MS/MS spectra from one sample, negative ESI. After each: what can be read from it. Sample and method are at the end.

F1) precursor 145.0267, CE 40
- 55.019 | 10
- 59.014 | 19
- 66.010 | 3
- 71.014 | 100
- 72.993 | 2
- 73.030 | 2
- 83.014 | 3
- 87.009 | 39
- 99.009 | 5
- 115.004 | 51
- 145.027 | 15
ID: Likely formula C5H2N6 ([M-H]-, ion C5HN6-). Some main peaks are unassigned, so the spectrum may be mixed. The spectrum may be mixed. Eluted at 3.8 min.

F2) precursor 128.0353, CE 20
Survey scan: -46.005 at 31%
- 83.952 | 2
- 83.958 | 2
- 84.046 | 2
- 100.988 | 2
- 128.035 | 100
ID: Ion formula C5H6NO3-; adduct and structure open. Eluted at 3.8 min.

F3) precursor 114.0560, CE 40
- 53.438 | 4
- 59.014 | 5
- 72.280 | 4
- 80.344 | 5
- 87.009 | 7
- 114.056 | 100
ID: Best ion formula, uncertain: C5H8NO2-. A better scan would help confirm this. Eluted at 3.8 min.

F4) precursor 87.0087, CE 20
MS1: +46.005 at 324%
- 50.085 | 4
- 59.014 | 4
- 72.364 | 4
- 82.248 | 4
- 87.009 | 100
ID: Ion formula C3H3O3-; adduct and structure open. Another ion of the same compound would help confirm this. Eluted at 3.8 min.

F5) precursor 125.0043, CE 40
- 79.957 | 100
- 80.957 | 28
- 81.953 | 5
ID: Likely inorganic or metal-containing ion. Estimated probability 0.80. The spectrum may be mixed. Eluted at 3.8 min.

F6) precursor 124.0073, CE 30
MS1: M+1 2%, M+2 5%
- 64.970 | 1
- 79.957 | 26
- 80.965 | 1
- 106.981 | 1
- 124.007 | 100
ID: [M-H]- of C2H7NO3S, probably Taurine, NCCS(=O)(=O)O. Class: Organic sulfonic acids and derivatives. Estimated probability 0.77. Eluted at 3.8 min.
Candidates for C2H7NO3S [M-H]-, with the chance of each: Taurine, NCCS(=O)(=O)O (77%); something else (23%)

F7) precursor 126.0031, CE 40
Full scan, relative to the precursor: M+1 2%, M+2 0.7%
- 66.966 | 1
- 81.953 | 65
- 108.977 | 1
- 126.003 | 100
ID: Likely inorganic or metal-containing ion. Estimated probability 0.80. Eluted at 3.9 min.

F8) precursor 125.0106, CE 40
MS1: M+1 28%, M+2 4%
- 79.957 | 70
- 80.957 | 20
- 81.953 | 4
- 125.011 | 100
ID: [M-H]- of C2H7NO3S: Taurine, NCCS(=O)(=O)O. Class: Organic sulfonic acids and derivatives. What was isolated is the M+1 isotope of that ion. Estimated probability 0.90. Eluted at 3.9 min.

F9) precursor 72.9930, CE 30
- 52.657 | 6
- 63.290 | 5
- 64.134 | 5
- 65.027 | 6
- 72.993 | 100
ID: Ion formula C2HO3-; adduct and structure open. Another ion of the same compound would help confirm this. Eluted at 3.9 min.

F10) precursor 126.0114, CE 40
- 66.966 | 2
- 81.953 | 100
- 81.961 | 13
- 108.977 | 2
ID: Likely inorganic or metal-containing ion. Estimated probability 0.80. The spectrum may be mixed. Eluted at 3.9 min.

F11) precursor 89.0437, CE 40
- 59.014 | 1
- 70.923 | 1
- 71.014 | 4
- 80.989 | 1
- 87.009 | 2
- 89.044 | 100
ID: Unknown. The spectrum may be mixed. Eluted at 3.9 min.

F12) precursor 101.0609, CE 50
- 55.019 | 69 "C3H3O-"
- 73.030 | 29 "C3H5O2-"
- 74.972 | 18
- 101.061 | 100 "C5H9O2- precursor"
ID: Likely formula C5H10O2 ([M-H]-, ion C5H9O2-). Estimated probability 0.83. The spectrum may be mixed. Eluted at 3.9 min.

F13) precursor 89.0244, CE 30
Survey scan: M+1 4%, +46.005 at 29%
- 59.014 | 2 "C2H3O2-"
- 71.014 | 2 "C3H3O2-"
- 89.024 | 100 "C3H5O3- precursor"
ID: Tentatively Glyceraldehyde, O=CC(O)CO or a related isomer (C3H6O3, [M-H]-). Estimated probability 0.53. Eluted at 3.9 min.
Candidates for C3H6O3 [M-H]-, with the chance of each: Lactic acid, CC(O)C(=O)O (30%); Glyceraldehyde, O=CC(O)CO (23%); something else (47%)

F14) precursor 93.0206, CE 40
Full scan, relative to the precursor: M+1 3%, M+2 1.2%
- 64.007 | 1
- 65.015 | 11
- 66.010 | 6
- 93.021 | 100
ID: Likely formula C3H2N4 ([M-H]-, ion C3HN4-). Eluted at 3.9 min.

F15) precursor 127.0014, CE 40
- 59.014 | 100 "C2H3O2-"
- 81.953 | 2
- 82.706 | 2
ID: Tentatively Glyceric acid, O=C(O)C(O)CO (C3H6O4, [M+Na-2H]-). Another ion of the same compound would help confirm this. Estimated probability 0.55. Eluted at 3.9 min.

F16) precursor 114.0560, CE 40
- 59.014 | 70 "C2H3O2-"
- 62.697 | 7
- 73.656 | 7
- 74.687 | 6
- 75.138 | 7
- 100.400 | 7
- 104.067 | 6
- 114.056 | 100 "C5H8NO2- precursor"
ID: Best ion formula, uncertain: C5H8NO2-. A better scan would help confirm this. Estimated probability 0.85. Eluted at 3.9 min.

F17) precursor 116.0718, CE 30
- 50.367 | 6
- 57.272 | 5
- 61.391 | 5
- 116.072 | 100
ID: Ion formula C5H10NO2-; adduct and structure open. A better scan would help confirm this. Eluted at 3.9 min.

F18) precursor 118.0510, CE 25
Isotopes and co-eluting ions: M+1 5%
- 72.009 | 8 "C2H2NO2-"
- 74.025 | 100 "C2H4NO2- glycinate"
- 118.051 | 49 "C4H8NO3- precursor"
ID: [M-H]- of C4H9NO3, probably threonine, CC(O)C(N)C(=O)O. Class: Carboxylic acids and derivatives. Estimated probability 0.80. Eluted at 3.9 min.
Candidates for C4H9NO3 [M-H]-, with the chance of each: threonine, CC(O)C(N)C(=O)O (80%); 1-amino-1,3-dihydroxybutan-2-one, CC(O)C(=O)C(N)O (4%); something else (16%)

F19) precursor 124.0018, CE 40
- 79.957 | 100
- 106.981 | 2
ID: Likely inorganic or metal-containing ion. Estimated probability 0.80. The spectrum may be mixed. Eluted at 3.9 min.

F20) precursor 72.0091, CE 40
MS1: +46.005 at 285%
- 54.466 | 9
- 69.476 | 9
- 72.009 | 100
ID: Ion formula C2H2NO2-; adduct and structure open. Another ion of the same compound would help confirm this. Eluted at 4.0 min.

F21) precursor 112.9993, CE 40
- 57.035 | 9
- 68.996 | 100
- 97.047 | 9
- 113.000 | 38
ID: Likely formula C3H2N2O3 ([M-H]-, ion C3HN2O3-). The spectrum may be mixed. Eluted at 4.0 min.

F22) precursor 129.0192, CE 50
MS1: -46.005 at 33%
- 57.035 | 100 "C3H5O-"
- 67.019 | 92 "C4H3O-"
- 70.228 | 28
- 77.445 | 32
- 94.493 | 28
ID: Ion formula C5H5O4-; adduct and structure open. Estimated probability 1.00. Eluted at 4.0 min.

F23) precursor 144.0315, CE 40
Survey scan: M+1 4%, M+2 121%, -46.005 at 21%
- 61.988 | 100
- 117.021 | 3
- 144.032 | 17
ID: Best ion formula, uncertain: C6H2N5-. Some main peaks are unassigned, so the spectrum may be mixed. Eluted at 4.0 min.

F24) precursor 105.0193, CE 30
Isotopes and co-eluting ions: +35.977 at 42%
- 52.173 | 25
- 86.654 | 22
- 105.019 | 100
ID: Ion formula C3H5O4-; adduct and structure open. A better scan would help confirm this. Eluted at 4.0 min.

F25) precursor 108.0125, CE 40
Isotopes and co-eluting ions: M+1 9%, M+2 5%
- 63.962 | 100
- 64.970 | 13 "HO2S-"
- 108.013 | 11 "C2H6NO2S- precursor"
ID: [M-H]- of C2H7NO2S, probably Hypotaurine, NCCS(=O)O. Estimated probability 0.72. Eluted at 4.0 min.
Candidates for C2H7NO2S [M-H]-, with the chance of each: Hypotaurine, NCCS(=O)O (72%); [methyl(sulfino)amino]methane, CN(C)S(=O)O (13%); CCN[SH](=O)=O (3%); something else (12%)

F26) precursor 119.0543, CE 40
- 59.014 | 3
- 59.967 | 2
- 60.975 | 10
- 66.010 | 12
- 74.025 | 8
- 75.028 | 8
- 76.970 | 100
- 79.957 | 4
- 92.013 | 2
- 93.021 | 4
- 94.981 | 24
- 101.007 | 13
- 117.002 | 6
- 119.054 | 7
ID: Ion formula C4H8NO3-; adduct and structure open. What was isolated is the M+1 isotope of that ion. The spectrum may be mixed. Eluted at 4.0 min.

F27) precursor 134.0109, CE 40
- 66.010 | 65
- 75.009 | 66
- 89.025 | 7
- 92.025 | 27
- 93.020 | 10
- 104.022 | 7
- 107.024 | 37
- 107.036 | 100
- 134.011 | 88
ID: Small ions: 75.009 C2H3O3-. The spectrum may be mixed. Eluted at 4.0 min.

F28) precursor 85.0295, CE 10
- 55.019 | 14 "C3H3O-"
- 57.035 | 25 "C3H5O-"
- 57.994 | 36
- 85.030 | 100 "C4H5O2- precursor"
ID: Likely formula C4H6O2 ([M-H]-, ion C4H5O2-). Estimated probability 0.94. The spectrum may be mixed. Eluted at 4.1 min.
Candidates for C4H6O2 [M-H]-, with the chance of each: Methacrylic acid, C=C(C)C(=O)O (31%); Crotonic acid, CC=CC(=O)O (14%); something else (55%)

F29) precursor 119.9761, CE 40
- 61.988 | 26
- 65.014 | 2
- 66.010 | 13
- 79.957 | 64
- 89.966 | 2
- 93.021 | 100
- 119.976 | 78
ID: Ion formula C2H2NO3S-; adduct and structure open. The spectrum may be mixed. Eluted at 4.1 min.

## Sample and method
Mass spectrometer: Thermo Orbitrap Exploris 120
Run type: pooled QC
Sample metadata: chromatography: HILIC; Premier ZHILIC column (2.1 × 100 mm, 1.7 μm); material: Colon
Title: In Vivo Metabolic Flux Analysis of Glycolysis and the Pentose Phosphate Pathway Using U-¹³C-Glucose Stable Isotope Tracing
